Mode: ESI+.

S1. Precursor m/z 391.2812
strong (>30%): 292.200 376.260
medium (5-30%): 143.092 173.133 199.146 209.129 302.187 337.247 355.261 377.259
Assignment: The ion is C24H39O4+. This scan alone may not settle the call. Retention time: 5.8 min.

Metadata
Species: Mus musculus
MS platform: maXis 4G
Preparation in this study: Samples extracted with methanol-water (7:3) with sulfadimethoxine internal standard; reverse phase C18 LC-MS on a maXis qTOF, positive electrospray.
Sample: treatment: taurocholic acid gavage; material: ileum; extract: methanol-water (7:3)
Title: Bile acids gavage experiment
